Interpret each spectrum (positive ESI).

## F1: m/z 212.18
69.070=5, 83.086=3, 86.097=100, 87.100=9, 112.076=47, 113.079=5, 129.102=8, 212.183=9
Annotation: No formula scored well. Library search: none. Eluted at 3.7 min.

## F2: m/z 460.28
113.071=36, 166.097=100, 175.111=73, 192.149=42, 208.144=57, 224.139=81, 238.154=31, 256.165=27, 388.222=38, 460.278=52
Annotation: Small ions: 166.097 C8H12N3O+, 113.071 C5H9N2O+. No formula scored well. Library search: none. Eluted at 3.8 min.

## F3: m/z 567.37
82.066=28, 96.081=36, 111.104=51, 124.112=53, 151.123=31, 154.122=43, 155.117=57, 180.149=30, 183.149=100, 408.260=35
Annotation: Small ions: 151.123 C9H15N2+, 124.112 C8H14N+, 96.081 C6H10N+, 82.066 C5H8N+. No formula scored well. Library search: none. Eluted at 3.6 min.

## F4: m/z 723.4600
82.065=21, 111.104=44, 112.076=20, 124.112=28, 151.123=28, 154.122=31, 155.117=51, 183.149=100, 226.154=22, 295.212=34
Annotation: Small ions: 151.123 C9H15N2+, 124.112 C8H14N+, 82.065 C5H8N+. No formula scored well. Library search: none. Eluted at 3.6 min.

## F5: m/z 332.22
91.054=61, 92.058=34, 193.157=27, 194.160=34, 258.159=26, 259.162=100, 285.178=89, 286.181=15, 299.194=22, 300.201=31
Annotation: Small ions: 91.054 C7H7+. No formula scored well. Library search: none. Eluted at 3.6 min.

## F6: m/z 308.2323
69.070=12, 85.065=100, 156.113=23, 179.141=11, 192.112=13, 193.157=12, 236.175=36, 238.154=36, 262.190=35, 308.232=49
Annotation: Small ions: 156.113 C7H14N3O+, 85.065 C5H9O+, 69.070 C5H9+. No formula scored well. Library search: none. Eluted at 3.7 min.

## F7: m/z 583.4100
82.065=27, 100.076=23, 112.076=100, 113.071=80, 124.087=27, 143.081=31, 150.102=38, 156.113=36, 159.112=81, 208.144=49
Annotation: Small ions: 156.113 C7H14N3O+, 143.081 C6H11N2O2+, 124.087 C6H10N3+, 113.071 C5H9N2O+, 82.065 C5H8N+. No formula scored well. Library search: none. Eluted at 3.8 min.

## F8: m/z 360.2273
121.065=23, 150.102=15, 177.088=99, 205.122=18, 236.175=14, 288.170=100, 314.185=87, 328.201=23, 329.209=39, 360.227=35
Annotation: Small ions: 150.102 C8H12N3+. No formula scored well. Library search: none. Eluted at 3.7 min.

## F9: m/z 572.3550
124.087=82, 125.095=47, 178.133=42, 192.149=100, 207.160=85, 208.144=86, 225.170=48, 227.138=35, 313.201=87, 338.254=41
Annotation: Small ions: 124.087 C6H10N3+. No formula scored well. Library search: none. Eluted at 3.7 min.

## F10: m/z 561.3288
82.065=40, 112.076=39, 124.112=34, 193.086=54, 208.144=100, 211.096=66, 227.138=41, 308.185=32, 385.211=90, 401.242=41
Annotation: Small ions: 124.112 C8H14N+, 82.065 C5H8N+. No formula scored well. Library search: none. Eluted at 3.8 min.

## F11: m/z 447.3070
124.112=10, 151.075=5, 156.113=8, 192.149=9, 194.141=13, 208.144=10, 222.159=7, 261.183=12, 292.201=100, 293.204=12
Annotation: Small ions: 156.113 C7H14N3O+, 124.112 C8H14N+. No formula scored well. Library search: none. Eluted at 3.8 min.

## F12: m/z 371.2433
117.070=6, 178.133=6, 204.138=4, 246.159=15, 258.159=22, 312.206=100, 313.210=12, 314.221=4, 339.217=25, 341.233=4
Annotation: Small ions: 117.070 C9H9+. No formula scored well. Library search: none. Eluted at 3.7 min.

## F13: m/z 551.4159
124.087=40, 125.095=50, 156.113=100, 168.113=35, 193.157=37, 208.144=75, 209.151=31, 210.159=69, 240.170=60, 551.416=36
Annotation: Small ions: 124.087 C6H10N3+. No formula scored well. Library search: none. Eluted at 3.6 min.

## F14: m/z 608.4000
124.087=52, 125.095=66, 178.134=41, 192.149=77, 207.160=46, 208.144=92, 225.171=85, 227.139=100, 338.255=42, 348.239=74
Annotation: Small ions: 124.087 C6H10N3+. No formula scored well. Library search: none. Eluted at 3.6 min.

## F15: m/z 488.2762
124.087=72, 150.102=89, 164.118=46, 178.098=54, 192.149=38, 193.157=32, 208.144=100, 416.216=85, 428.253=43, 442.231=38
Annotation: Small ions: 164.118 C9H14N3+, 150.102 C8H12N3+, 124.087 C6H10N3+. No formula scored well. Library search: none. Eluted at 3.8 min.

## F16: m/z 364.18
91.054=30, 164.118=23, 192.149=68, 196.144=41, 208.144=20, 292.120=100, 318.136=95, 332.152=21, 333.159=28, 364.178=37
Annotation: Small ions: 164.118 C9H14N3+, 91.054 C7H7+. No formula scored well. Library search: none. Eluted at 3.8 min.

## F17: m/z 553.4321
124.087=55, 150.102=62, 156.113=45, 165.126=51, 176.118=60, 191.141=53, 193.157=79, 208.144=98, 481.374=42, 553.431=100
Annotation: Small ions: 156.113 C7H14N3O+, 150.102 C8H12N3+, 124.087 C6H10N3+. No formula scored well. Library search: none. Eluted at 3.7 min.

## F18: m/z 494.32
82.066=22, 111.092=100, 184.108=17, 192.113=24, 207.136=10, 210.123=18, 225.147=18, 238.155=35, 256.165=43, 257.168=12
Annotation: Small ions: 111.092 C6H11N2+, 82.066 C5H8N+. No formula scored well. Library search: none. Eluted at 3.6 min.

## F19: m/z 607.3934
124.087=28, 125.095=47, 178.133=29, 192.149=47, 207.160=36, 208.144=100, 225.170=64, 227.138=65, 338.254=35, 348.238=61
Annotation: Small ions: 124.087 C6H10N3+. No formula scored well. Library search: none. Eluted at 3.6 min.

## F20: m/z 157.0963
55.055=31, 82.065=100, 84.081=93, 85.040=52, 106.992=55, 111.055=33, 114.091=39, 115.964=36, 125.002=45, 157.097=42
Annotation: Small ions: 111.055 C5H7N2O+, 85.040 C3H5N2O+, 84.081 C5H10N+, 82.065 C5H8N+, 55.055 C4H7+. No formula scored well. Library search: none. Eluted at 3.7 min.

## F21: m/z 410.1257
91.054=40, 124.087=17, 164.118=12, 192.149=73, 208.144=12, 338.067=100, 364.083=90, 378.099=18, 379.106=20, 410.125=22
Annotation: Small ions: 164.118 C9H14N3+, 124.087 C6H10N3+, 91.054 C7H7+. No formula scored well. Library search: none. Eluted at 3.8 min.

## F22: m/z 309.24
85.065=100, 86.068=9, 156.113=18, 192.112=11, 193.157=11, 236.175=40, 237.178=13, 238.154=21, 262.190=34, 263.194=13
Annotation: Small ions: 156.113 C7H14N3O+, 85.065 C5H9O+. No formula scored well. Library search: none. Eluted at 3.7 min.

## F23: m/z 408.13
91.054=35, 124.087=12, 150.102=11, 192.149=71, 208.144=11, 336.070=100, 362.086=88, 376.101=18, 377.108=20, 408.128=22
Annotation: Small ions: 150.102 C8H12N3+, 124.087 C6H10N3+, 91.054 C7H7+. No formula scored well. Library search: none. Eluted at 3.8 min.

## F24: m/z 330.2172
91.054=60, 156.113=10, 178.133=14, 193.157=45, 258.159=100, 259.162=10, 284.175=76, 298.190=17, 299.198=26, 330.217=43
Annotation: Small ions: 91.054 C7H7+. No formula scored well. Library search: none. Eluted at 3.8 min.

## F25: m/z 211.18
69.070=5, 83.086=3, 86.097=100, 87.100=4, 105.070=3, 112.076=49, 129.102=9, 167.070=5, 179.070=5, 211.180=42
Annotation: Small ions: 86.097 C5H12N+, 69.070 C5H9+. No formula scored well. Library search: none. Eluted at 3.7 min.

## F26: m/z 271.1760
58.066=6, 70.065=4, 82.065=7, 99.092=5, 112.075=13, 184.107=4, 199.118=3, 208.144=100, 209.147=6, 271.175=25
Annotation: Small ions: 82.065 C5H8N+, 58.066 C3H8N+. No formula scored well. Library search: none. Eluted at 3.6 min.

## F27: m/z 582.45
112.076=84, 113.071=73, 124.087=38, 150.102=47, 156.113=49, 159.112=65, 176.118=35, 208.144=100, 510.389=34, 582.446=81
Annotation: Small ions: 156.113 C7H14N3O+, 150.102 C8H12N3+, 124.087 C6H10N3+, 113.071 C5H9N2O+. No formula scored well. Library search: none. Eluted at 3.8 min.

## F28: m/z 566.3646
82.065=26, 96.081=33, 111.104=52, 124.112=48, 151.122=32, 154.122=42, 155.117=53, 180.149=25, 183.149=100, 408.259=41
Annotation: Small ions: 124.112 C8H14N+, 96.081 C6H10N+, 82.065 C5H8N+. No formula scored well. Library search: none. Eluted at 3.6 min.

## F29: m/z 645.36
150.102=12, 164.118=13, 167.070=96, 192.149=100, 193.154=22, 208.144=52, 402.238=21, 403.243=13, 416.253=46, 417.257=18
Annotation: Small ions: 164.118 C9H14N3+, 150.102 C8H12N3+. No formula scored well. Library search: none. Eluted at 3.7 min.

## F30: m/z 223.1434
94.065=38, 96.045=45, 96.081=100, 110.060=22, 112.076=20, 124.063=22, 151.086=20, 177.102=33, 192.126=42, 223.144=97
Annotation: Small ions: 112.076 C6H10NO+, 110.060 C6H8NO+, 96.081 C6H10N+, 96.045 C5H6NO+, 94.065 C6H8N+. No formula scored well. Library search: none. Eluted at 3.6 min.

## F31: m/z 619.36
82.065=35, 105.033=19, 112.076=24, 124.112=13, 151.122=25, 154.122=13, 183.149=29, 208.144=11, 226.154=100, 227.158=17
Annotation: Small ions: 151.122 C9H15N2+, 124.112 C8H14N+, 82.065 C5H8N+. No formula scored well. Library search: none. Eluted at 3.8 min.

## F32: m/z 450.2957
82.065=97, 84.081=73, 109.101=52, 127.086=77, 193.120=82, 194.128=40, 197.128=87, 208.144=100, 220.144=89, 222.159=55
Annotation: Small ions: 109.101 C8H13+, 84.081 C5H10N+, 82.065 C5H8N+. No formula scored well. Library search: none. Eluted at 3.8 min.

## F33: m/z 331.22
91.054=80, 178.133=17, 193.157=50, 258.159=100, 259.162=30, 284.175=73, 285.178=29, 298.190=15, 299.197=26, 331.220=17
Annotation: Small ions: 91.054 C7H7+. No formula scored well. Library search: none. Eluted at 3.7 min.

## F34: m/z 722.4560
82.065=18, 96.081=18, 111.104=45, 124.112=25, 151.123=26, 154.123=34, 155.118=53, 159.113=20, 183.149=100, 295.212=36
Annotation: Small ions: 151.123 C9H15N2+, 124.112 C8H14N+, 96.081 C6H10N+, 82.065 C5H8N+. No formula scored well. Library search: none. Eluted at 3.6 min.

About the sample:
Source: Euphorbiaceae
Mass spectrometer: Q-Exactive Plus
Preparation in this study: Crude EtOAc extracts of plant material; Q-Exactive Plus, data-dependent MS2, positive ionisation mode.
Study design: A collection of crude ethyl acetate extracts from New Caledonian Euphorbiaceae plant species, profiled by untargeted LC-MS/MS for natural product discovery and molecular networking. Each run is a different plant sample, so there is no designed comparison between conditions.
Run details: method: Q-Exactive Plus, ddMS2, positive mode; setting: New Caledonia; extract: ethyl acetate; material: plant crude extract
Study: New Caledonian Euphorbiaceae part1
MassIVE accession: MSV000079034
